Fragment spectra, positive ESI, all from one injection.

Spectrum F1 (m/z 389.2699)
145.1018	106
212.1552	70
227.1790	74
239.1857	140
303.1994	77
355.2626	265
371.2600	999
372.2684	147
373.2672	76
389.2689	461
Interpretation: Ion C24H37O4+, likely [M+H]+ of C24H36O4; structure open. Observed at 4.3 min.
Peaks:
- 145.1018 = C11H13+
- 227.1790 = C17H23+
- 371.2600 = C24H35O3+ (loss of H2O)
- 389.2689 = C24H37O4+ precursor

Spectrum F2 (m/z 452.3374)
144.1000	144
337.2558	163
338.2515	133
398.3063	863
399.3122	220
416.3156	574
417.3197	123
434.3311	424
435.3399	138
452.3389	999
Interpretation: Ion C26H46NO5+, likely [M+H]+ of C26H45NO5; structure open. Class: Steroids and steroid derivatives. Observed at 4.6 min.
Peaks:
- 398.3063 = C26H40NO2+ (loss of 3 H2O)
- 416.3156 = C26H42NO3+ (loss of 2 H2O)
- 452.3389 = C26H46NO5+ precursor
Candidates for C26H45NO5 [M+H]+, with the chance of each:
- COC(=O)CCC(C)C1CCC2C3C(O)CC4CC(O)(CN)CCC4(C)C3CC(O)C12C, p=0.15
- CC(CCC(=O)O)C1CCC2C3C(O)CC4CC(OCCN)CCC4(C)C3CC(O)C12C, p=0.09
- CC(CCC(=O)NCCO)C1CCC2C3C(O)C(O)C4CC(O)CCC4(C)C3CCC12C (in silico), p=0.03
- something else, p=0.73

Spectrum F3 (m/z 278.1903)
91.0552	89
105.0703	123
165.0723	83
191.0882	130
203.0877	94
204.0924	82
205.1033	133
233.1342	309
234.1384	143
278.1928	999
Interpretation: Fragments with one fitting formula: 105.0703 C8H9+. No confident formula. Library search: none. Observed at 4.3 min.

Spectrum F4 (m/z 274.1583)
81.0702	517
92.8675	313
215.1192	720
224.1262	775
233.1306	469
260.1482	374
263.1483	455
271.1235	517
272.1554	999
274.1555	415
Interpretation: Fragments with one fitting formula: 81.0702 C6H9+. No confident formula. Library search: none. Observed at 4.9 min.

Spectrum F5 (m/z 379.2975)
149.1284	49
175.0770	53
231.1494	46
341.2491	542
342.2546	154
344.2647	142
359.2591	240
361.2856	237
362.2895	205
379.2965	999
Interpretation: Tentative composition C22H39N2O3+. A better scan would help confirm this. Observed at 4.7 min.

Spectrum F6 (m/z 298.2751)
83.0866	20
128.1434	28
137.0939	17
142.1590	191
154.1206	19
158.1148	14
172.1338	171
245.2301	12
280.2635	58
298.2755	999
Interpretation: Ion C18H36NO2+, likely [M+H]+ of C18H35NO2; structure open. Observed at 5.0 min.
Peaks:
- 83.0866 = C6H11+
- 128.1434 = C8H18N+
- 142.1590 = C9H20N+
- 172.1338 = C9H18NO2+
- 280.2635 = C18H34NO+ (loss of H2O)
- 298.2755 = C18H36NO2+ precursor
Candidates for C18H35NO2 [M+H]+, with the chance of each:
- 8-(3-octylaziridin-2-yl)octanoic acid, CCCCCCCCC1NC1CCCCCCCC(=O)O, p=0.34
- something else, p=0.66

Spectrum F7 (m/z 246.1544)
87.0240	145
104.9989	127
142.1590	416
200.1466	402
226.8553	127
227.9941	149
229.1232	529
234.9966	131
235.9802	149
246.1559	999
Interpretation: No confident formula. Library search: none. Observed at 4.4 min.

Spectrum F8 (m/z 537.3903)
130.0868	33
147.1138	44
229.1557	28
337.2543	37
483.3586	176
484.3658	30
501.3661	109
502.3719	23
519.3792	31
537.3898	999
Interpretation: [M+H]+ of C30H52N2O6; best candidate, uncertain: Lys-CA, CC(CCC(=O)NC(CCCCN)C(=O)O)C1CCC2C3C(O)CC4CC(O)CCC4(C)C3CC(O)C12C. Observed at 4.1 min.
Peaks:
- 130.0868 = C6H12NO2+
- 147.1138 = C6H15N2O2+
- 229.1557 = C11H21N2O3+
- 483.3586 = C30H47N2O3+ (loss of 3 H2O)
- 484.3658 = C27H50NO6+ (loss of C3H3N)
- 519.3792 = C30H51N2O5+ (loss of H2O)
- 537.3898 = C30H53N2O6+ precursor
Candidates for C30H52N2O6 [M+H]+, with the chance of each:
- Lys-CA, CC(CCC(=O)NC(CCCCN)C(=O)O)C1CCC2C3C(O)CC4CC(O)CCC4(C)C3CC(O)C12C, p=0.53
- something else, p=0.47

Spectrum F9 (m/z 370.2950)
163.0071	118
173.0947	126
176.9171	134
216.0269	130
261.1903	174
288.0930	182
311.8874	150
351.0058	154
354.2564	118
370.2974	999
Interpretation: Tentative composition C21H40NO4+. A better scan would help confirm this. Much of the strong signal is not assigned to this ion. Observed at 4.5 min.

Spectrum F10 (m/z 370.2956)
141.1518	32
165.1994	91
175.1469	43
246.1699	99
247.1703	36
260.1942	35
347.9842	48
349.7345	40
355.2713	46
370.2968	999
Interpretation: Tentative composition C21H40NO4+. Observed at 4.5 min.

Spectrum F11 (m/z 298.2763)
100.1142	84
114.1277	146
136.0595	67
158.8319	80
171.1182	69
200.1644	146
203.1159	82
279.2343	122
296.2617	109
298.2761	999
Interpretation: Ion formula C18H36NO2+; adduct and structure open. A better scan would help confirm this. Observed at 4.8 min.

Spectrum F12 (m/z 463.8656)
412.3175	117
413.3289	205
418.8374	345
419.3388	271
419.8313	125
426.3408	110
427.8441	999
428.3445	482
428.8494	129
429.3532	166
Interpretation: Mass differences fit 2 H2O to 427.8441. No confident formula. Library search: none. Observed at 5.0 min.

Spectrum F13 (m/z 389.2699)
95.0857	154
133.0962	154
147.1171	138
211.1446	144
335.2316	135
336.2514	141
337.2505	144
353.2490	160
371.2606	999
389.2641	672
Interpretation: Mass differences fit 2 H2O to 353.2490. Fragments with one fitting formula: 147.1171 C11H15+, 95.0857 C7H11+. No confident formula. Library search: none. Observed at 4.3 min.

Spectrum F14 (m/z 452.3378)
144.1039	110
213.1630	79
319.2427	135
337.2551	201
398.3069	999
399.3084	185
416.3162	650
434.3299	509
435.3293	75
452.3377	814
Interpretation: Ion C26H46NO5+, likely [M+H]+ of C26H45NO5; structure open. Observed at 4.6 min.
Peaks:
- 213.1630 = C16H21+
- 319.2427 = C24H31+
- 398.3069 = C26H40NO2+ (loss of 3 H2O)
- 416.3162 = C26H42NO3+ (loss of 2 H2O)
- 452.3377 = C26H46NO5+ precursor
Candidates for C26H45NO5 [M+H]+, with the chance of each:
- COC(=O)CCC(C)C1CCC2C3C(O)CC4CC(O)(CN)CCC4(C)C3CC(O)C12C, p=0.14
- CC(CCC(=O)O)C1CCC2C3C(O)CC4CC(OCCN)CCC4(C)C3CC(O)C12C, p=0.07
- CC(CCC(=O)OCCN)C1CCC2C3C(O)CC4CC(O)CCC4(C)C3CC(O)C12C, p=0.04
- something else, p=0.75

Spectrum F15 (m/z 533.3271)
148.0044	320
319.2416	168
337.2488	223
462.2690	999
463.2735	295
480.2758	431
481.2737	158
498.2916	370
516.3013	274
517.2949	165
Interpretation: Likely Taurocholic acid, CC(CCC(=O)NCCS(=O)(=O)O)C1CCC2C3C(O)CC4CC(O)CCC4(C)C3CC(O)C12C or a close isomer (C26H45NO7S, [M+NH4]+). Class: Steroids and steroid derivatives. Observed at 4.2 min.
Peaks:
- 337.2488 = C19H33N2O3+
- 462.2690 = C26H40NO4S+ (loss of H9NO3)
- 481.2737 = C25H41N2O5S+ (loss of CH8O2)
- 498.2916 = C26H44NO6S+ (loss of H2O + NH3)
- 516.3013 = C26H46NO7S+ (loss of NH3)
- 517.2949 = C25H45N2O7S+ (loss of CH4)
Candidates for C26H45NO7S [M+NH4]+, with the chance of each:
- Taurocholic acid, CC(CCC(=O)NCCS(=O)(=O)O)C1CCC2C3C(O)CC4CC(O)CCC4(C)C3CC(O)C12C, p=0.20
- CC(CCC(=O)NCCS(=O)(=O)O)C1CCC2C3(O)CCC4CC(O)CCC4(C)C3CC(O)C12C, p=0.09
- CC(CCC(=O)NCCS(=O)(=O)O)C1CCC2C3C(O)CC4CC(O)CCC4(C)C3(O)CCC12C, p=0.05
- CC1CC(O)CC2CC(O)C3C(CC(O)C4(C)C(C(C)CCC(=O)NCCS(=O)(=O)O)CCC34)C12, p=0.05
- CC(CCC(=O)NCCS(=O)(=O)O)C1C(O)CC2C3C(O)CC4CC(O)CCC4(C)C3CCC21C, p=0.04
- something else, p=0.57

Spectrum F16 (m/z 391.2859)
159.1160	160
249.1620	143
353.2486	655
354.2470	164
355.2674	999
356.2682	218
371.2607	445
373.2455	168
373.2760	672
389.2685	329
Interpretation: Ion formula C24H39O4+; adduct and structure open. A better scan would help confirm this. Observed at 4.8 min.

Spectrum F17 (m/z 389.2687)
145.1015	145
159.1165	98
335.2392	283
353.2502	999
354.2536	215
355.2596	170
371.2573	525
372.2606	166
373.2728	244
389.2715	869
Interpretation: Ion C24H37O4+, likely [M+H]+ of C24H36O4; structure open. Observed at 4.8 min.

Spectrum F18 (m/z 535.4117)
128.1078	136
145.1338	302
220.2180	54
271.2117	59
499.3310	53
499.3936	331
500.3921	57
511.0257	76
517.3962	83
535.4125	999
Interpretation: Ion C31H55N2O5+, likely [M+H]+ of C31H54N2O5; structure open. Observed at 4.5 min.

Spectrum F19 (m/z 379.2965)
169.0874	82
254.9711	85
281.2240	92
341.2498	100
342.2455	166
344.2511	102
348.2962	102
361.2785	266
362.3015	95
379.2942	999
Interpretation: Tentative composition C22H39N2O3+. A better scan would help confirm this. Observed at 4.8 min.

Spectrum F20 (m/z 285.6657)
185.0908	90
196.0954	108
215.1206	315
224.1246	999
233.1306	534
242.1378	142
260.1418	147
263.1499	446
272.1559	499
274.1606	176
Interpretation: No confident formula. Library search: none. Observed at 4.9 min.

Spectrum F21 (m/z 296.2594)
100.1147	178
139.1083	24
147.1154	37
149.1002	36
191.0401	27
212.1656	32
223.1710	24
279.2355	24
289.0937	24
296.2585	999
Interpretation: Tentative composition C18H34NO2+. Observed at 4.7 min.

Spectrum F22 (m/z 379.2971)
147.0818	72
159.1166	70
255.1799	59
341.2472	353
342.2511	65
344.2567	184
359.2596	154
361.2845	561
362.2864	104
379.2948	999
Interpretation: Tentative composition C22H39N2O3+. A better scan would help confirm this. Observed at 4.8 min.

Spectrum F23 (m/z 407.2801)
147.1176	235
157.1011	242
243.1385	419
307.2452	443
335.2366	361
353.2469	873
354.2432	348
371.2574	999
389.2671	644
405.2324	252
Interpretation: Mass differences fit 2 H2O to 371.2574, 3 H2O to 353.2469. Fragments with one fitting formula: 157.1011 C12H13+, 147.1176 C11H15+. No confident formula. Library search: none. Observed at 4.8 min.

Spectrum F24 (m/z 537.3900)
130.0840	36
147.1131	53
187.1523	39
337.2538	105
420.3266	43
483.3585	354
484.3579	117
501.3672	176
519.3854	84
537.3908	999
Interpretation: Ion C30H53N2O6+, likely [M+H]+ of C30H52N2O6; structure open. Observed at 4.1 min.
Peaks:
- 147.1131 = C6H15N2O2+
- 420.3266 = C29H42NO+
- 483.3585 = C30H47N2O3+ (loss of 3 H2O)
- 501.3672 = C30H49N2O4+ (loss of 2 H2O)
- 537.3908 = C30H53N2O6+ precursor
Candidates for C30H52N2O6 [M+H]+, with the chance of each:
- Lys-CA, CC(CCC(=O)NC(CCCCN)C(=O)O)C1CCC2C3C(O)CC4CC(O)CCC4(C)C3CC(O)C12C, p=0.23
- CC(CCC(=O)NCCCCC(N)C(=O)O)C1CCC2C3C(O)C(O)C4CC(O)CCC4(C)C3CCC12C (in silico), p=0.05
- CC(CCC(=O)C(N)(CCCCN)C(=O)O)C1CCC2C3C(O)CC4CC(O)CCC4(C)C3CC(O)C12C, p=0.03
- something else, p=0.69

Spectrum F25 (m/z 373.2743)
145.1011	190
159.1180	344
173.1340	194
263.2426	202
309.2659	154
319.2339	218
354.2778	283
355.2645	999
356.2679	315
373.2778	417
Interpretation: Ion formula C24H37O3+; adduct and structure open. Much of the strong signal is not assigned to this ion. Observed at 4.7 min.

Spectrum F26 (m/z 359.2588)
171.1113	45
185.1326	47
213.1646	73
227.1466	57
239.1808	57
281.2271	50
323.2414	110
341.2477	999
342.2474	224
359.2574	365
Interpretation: Ion formula C23H35O3+; adduct and structure open. A better scan would help confirm this. Observed at 4.7 min.
Peaks:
- 185.1326 = C14H17+
- 213.1646 = C16H21+
- 239.1808 = C18H23+
- 281.2271 = C21H29+ (loss of C2H6O3)
- 341.2477 = C23H33O2+ (loss of H2O)
- 359.2574 = C23H35O3+ precursor
Candidates, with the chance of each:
- Norcholic acid, CC(CC(=O)O)C1CCC2C3C(O)CC4CC(O)CCC4(C)C3CC(O)C12C as [M+H-2H2O]+, p=0.13
- CC(CC(=O)O)C1CCC2C3C=CC4CC(O)CCC4(C)C3CC(O)C12C as [M+H-H2O]+, p=0.05
- something else, p=0.82

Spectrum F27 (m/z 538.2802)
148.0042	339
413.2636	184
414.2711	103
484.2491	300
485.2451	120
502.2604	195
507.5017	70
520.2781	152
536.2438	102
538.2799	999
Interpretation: [M+Na]+ of C26H45NO7S; a weak lead is Taurocholic acid, CC(CCC(=O)NCCS(=O)(=O)O)C1CCC2C3C(O)CC4CC(O)CCC4(C)C3CC(O)C12C or something close to it. Observed at 4.2 min.

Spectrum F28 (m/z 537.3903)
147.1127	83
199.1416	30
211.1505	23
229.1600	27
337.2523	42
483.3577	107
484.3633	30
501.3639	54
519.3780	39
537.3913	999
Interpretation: Ion C30H53N2O6+, likely [M+H]+ of C30H52N2O6; structure open. Observed at 4.0 min.

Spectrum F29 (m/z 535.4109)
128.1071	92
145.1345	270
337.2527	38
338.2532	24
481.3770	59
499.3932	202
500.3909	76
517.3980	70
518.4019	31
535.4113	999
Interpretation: Ion C31H55N2O5+, likely [M+H]+ of C31H54N2O5; structure open. A better scan would help confirm this. Observed at 4.5 min.
Peaks:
- 128.1071 = C7H14NO+
- 145.1345 = C7H17N2O+
- 481.3770 = C28H51NO5+•
- 535.4113 = C31H55N2O5+ precursor
Candidates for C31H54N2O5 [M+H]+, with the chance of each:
- CC(=O)NCCCCCNC(=O)CCC(C)C1CCC2C3C(O)C(O)C4CC(O)CCC4(C)C3CCC12C (in silico), p=0.09
- CC(CCC(=O)NCCCN1CCOCC1)C1CCC2C3C(O)CC4CC(O)CCC4(C)C3CC(O)C12C, p=0.09
- something else, p=0.82

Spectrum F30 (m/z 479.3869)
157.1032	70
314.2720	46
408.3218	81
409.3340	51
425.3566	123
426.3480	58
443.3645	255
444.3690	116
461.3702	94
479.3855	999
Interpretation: Mass differences fit 2 H2O to 443.3645, 3 H2O to 425.3566. No confident formula. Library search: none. Observed at 4.0 min.

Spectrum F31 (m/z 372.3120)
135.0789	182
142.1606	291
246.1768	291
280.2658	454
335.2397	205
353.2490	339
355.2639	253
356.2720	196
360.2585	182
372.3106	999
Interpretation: Tentative composition C21H42NO4+. Much of the strong signal is not assigned to this ion. Observed at 4.8 min.

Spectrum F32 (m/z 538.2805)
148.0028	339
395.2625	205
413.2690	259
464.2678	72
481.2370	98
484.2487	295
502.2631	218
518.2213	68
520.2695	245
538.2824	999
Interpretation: [M+Na]+ of C26H45NO7S; a weak lead is Taurocholic acid, CC(CCC(=O)NCCS(=O)(=O)O)C1CCC2C3C(O)CC4CC(O)CCC4(C)C3CC(O)C12C or something close to it. Observed at 4.2 min.
Peaks:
- 395.2625 = C23H39O3S+
- 413.2690 = C21H42NaO4S+
- 520.2695 = C26H43NNaO6S+ (loss of H2O)
- 538.2824 = C26H45NNaO7S+ precursor

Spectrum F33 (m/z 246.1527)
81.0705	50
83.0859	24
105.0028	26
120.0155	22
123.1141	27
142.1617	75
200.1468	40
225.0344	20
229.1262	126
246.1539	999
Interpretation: Ion C12H24NO2S+, likely [M+H]+ of C12H23NO2S; structure open. Observed at 4.4 min.

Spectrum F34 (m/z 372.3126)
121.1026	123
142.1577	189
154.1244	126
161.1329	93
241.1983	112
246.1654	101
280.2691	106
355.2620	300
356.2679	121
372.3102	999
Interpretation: Tentative composition C21H42NO4+. A better scan would help confirm this. Observed at 4.7 min.

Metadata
Organism or sample type: Mus musculus
Acquired on: Bruker impact HD (Q-TOF)
Preparation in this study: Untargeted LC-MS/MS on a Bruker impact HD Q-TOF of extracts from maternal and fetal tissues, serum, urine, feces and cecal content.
Material: maternal small intestine
Time: embryonic day 17.5
Dataset: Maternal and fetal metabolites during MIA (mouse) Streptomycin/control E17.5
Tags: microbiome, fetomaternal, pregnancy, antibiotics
